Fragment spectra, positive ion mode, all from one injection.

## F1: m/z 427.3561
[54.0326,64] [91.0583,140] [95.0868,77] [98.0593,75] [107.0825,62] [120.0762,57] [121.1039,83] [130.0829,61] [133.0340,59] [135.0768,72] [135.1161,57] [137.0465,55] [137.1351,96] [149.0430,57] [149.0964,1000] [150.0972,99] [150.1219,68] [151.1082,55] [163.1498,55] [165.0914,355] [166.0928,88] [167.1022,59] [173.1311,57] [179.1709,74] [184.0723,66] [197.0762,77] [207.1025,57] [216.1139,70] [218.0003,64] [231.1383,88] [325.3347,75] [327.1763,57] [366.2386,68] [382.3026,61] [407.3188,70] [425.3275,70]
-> Peaks explained: 231.1383 C15H19O2+, 165.0914 C10H13O2+, 149.0964 C10H13O+, 95.0868 C7H11+. Tentative composition C29H47O2+. Elutes at 265 s.
Possible structures for C29H46O2 [M+H]+ (probability): Cholesta-3,5-dien-3-ol acetate, CC(=O)OC1=CC2=CCC3C(CCC4(C)C(C(C)CCCC(C)C)CCC34)C2(C)CC1 23%; CC(C)=CCCC(C)=CCCC(C)=CCCC1(C)CCC2=C(C)C(O)C(C)C(C)=C2O1 6%; CC(C)=CCCC(C)=CCCC(C)=CCCC1(C)CCC2=C(O1)C(C)=C(C)C(O)C2C 5%; none of these 66%

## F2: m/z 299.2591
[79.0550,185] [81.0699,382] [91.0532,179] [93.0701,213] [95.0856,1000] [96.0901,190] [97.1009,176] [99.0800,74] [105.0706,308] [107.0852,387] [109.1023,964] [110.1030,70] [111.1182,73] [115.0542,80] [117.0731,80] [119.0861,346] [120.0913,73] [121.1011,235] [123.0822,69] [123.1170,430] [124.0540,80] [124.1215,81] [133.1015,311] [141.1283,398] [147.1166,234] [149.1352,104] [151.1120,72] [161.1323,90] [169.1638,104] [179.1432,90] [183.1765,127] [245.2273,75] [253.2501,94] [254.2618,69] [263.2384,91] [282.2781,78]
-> Peaks explained: 141.1283 C9H17O+, 123.1170 C9H15+, 109.1023 C8H13+, 107.0852 C8H11+, 95.0856 C7H11+, 81.0699 C6H9+. Tentatively 10-Oxooctadecanoic acid, CCCCCCCCC(=O)CCCCCCCCC(=O)O (C18H34O3, [M+H]+). Class: Fatty Acyls. Elutes at 282 s.
Possible structures for C18H34O3 [M+H]+ (probability): 10-Oxooctadecanoic acid, CCCCCCCCC(=O)CCCCCCCCC(=O)O 62%; none of these 38%

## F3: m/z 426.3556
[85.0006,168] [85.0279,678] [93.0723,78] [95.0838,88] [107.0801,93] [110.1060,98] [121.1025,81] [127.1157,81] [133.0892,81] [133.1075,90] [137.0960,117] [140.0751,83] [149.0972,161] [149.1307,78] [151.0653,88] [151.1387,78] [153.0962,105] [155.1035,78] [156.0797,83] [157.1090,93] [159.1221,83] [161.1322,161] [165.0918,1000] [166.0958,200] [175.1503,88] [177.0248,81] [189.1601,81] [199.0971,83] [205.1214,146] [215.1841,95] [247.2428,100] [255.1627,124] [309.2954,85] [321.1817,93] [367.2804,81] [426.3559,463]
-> Composition C25H48NO4+; not identified further. A better scan would help confirm this. Elutes at 277 s.

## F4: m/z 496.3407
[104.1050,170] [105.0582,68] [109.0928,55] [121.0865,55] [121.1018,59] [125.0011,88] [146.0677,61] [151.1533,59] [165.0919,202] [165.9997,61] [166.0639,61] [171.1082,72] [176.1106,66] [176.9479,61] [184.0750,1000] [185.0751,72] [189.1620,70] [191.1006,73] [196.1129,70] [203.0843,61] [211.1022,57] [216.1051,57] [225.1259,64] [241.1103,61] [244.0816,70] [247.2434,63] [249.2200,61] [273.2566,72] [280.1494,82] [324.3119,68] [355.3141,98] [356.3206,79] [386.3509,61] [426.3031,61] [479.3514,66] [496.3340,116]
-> Fragments: 247.2434 C18H31+, 225.1259 C9H22O4P+, 196.1129 C14H14N+, 166.0639 C5H13NO3P+, 165.0919 C10H13O2+, 125.0011 C2H6O4P+. Tentative composition C24H51NO7P+. Class: Glycerophospholipids. Elutes at 274 s.

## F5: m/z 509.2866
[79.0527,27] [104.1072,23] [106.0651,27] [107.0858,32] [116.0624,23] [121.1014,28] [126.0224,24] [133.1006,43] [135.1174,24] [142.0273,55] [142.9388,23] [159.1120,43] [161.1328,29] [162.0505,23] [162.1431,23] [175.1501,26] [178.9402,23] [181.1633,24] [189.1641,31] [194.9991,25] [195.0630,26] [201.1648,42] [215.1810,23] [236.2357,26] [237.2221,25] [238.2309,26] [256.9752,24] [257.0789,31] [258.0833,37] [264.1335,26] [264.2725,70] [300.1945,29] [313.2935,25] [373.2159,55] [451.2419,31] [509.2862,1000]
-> Tentative composition C29H42NaO6+. A better scan would help confirm this. Elutes at 326 s.

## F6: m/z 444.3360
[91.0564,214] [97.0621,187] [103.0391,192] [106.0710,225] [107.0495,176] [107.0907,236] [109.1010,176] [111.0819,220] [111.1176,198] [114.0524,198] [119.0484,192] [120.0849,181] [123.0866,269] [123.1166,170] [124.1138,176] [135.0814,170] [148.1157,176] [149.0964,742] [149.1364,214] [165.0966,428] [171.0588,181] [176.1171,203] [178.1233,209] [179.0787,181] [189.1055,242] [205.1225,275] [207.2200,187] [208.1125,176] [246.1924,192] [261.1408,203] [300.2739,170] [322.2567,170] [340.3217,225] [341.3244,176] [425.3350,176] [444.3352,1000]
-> By mass alone: 111.1176 C8H15+, 111.0819 C7H11O+, 103.0391 C4H7O3+. No formula scored well. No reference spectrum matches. Elutes at 299 s.

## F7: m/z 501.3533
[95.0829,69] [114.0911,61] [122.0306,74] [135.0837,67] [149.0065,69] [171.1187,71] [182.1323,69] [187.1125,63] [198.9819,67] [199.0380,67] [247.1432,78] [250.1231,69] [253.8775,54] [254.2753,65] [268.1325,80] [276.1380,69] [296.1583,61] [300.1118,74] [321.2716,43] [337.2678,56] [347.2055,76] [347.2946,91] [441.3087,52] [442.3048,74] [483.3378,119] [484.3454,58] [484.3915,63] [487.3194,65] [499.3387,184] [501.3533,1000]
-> Tentative composition C29H50NaO5+. The call may need more than this one scan. Elutes at 292 s.

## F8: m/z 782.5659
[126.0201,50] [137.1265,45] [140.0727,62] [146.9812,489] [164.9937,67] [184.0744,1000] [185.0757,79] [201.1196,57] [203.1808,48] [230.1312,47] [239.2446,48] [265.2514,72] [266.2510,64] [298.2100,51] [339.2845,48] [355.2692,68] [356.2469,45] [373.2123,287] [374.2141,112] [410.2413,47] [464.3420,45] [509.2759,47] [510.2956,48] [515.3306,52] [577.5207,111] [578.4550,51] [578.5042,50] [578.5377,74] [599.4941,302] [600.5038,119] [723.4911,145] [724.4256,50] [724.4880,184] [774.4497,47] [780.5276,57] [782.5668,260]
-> Assigned ions: 724.4880 C38H72NNaO8P+, 723.4911 C39H73NaO8P+, 265.2514 C16H34NaO+, 146.9812 C2H5NaO4P+. Tentative composition C42H82NNaO8P+. Class: Glycerophospholipids. Elutes at 326 s.

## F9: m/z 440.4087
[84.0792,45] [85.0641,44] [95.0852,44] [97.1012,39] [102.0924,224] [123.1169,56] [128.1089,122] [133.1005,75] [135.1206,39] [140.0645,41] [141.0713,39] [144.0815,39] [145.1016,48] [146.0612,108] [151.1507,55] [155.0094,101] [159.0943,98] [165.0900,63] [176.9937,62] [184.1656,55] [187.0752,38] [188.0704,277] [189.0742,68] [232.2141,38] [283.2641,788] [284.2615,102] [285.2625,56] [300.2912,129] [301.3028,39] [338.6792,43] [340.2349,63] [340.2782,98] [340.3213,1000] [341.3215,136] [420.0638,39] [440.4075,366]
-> Tentative composition C27H54NO3+. Elutes at 305 s.

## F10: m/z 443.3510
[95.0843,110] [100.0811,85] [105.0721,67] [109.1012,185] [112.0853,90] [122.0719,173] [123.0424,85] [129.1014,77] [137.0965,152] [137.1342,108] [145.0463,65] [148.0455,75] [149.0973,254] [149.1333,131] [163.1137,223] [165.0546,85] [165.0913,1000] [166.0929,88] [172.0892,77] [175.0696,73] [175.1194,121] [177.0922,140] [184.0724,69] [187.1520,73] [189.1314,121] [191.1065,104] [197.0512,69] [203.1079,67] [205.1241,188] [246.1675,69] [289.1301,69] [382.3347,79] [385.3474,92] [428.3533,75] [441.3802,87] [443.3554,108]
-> Assigned ions: 165.0913 C10H13O2+, 149.0973 C10H13O+. Tentative composition C29H47O3+. Class: Prenol lipids. Elutes at 276 s.
Possible structures (probability): CC(C)=CCCC(C)=CCCC(C)=CCCC(C)(O)CCc1c(C)c(C)c(O)c(O)c1C as [M+H]+ 20%; 13'-carboxy-alpha-tocopherol, Cc1c(C)c2c(c(C)c1O)CCC(C)(CCCC(C)CCCC(C)CCCC(C)C(=O)O)O2 as [M+H-H2O]+ 8%; CC(C)=CCCC(C)=CCCC(C)=CCCC(C)(O)CCc1c(C)c(O)c(C)c(C)c1O as [M+H]+ 6%; none of these 66%

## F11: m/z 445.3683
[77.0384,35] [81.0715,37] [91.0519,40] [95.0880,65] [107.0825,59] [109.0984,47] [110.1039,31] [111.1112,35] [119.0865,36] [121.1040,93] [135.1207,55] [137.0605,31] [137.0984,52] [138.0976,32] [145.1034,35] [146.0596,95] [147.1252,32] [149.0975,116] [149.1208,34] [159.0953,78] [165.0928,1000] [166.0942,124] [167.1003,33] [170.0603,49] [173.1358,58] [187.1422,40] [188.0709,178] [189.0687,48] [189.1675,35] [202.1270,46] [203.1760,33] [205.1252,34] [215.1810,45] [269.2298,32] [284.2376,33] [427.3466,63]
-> Peaks explained: 215.1810 C16H23+, 149.0975 C10H13O+. Tentative composition C29H49O3+. Much of the strong signal is not assigned to this ion. Elutes at 341 s.

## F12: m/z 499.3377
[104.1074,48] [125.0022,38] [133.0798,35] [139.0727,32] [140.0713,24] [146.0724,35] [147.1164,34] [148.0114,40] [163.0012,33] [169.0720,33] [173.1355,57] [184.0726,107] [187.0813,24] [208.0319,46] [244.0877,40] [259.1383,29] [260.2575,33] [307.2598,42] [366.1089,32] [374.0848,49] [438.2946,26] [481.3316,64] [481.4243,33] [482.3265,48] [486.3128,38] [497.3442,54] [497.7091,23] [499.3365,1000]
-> Mass differences fit H2O to 481.3316. By mass alone: 104.1074 C5H14NO+. Possible markers: 104.1074 (choline). No formula scored well. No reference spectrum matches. Elutes at 338 s.

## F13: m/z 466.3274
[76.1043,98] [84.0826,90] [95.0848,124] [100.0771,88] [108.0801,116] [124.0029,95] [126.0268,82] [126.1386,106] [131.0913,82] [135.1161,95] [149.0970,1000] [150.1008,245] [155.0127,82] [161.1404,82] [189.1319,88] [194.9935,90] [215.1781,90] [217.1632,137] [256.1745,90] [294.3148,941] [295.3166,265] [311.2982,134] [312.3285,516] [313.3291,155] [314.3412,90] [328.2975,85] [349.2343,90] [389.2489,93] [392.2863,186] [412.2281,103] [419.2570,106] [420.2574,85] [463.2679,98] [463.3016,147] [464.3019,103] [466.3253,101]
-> Tentative composition C23H49NO6P+. Elutes at 265 s.

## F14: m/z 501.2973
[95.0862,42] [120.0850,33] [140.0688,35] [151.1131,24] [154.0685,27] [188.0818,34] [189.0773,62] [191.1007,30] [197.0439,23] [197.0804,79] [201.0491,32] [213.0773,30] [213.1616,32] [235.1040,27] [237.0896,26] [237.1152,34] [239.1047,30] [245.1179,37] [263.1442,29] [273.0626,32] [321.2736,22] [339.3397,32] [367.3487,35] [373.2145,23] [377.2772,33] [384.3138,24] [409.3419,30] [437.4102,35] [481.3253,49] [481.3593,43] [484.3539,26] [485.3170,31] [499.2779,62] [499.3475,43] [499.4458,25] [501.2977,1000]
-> Tentative composition C31H42NaO4+. Another ion of the same compound would help confirm this. Elutes at 330 s.

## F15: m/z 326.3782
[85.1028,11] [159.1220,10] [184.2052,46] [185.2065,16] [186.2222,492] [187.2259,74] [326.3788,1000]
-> Tentatively Didecyl-dimethylammonium, CCCCCCCCCC[N+](C)(C)CCCCCCCCCC or a related isomer (C22H48N, [M]+). Class: Organonitrogen compounds. A better scan would help confirm this. Elutes at 322 s.
Possible structures for C22H48N [M]+ (probability): Didecyl-dimethylammonium, CCCCCCCCCC[N+](C)(C)CCCCCCCCCC 52%; decyl-dimethyl-(8-methylnonyl)azanium, CCCCCCCCCC[N+](C)(C)CCCCCCCC(C)C 4%; none of these 44%

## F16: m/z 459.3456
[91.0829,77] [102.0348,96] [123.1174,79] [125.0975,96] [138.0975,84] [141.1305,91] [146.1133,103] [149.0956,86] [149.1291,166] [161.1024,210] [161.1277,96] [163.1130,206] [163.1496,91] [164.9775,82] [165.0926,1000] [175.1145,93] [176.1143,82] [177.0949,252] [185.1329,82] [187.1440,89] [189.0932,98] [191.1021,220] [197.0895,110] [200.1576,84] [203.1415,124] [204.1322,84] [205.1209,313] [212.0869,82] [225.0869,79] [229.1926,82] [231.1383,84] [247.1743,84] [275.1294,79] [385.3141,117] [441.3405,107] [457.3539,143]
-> Peaks explained: 441.3405 C29H45O3+, 165.0926 C10H13O2+, 163.1496 C12H19+, 163.1130 C11H15O+, 149.0956 C10H13O+, 125.0975 C8H13O+. Composition C29H47O4+; not identified further. Elutes at 339 s.

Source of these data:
Sample origin: Mus musculus
Mass spectrometer: impact
Run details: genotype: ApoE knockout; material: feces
Project: ApoE-Knockout Mice Hypoxia Antibiotics
Keywords: Fecal, Mouse, Hypoxia
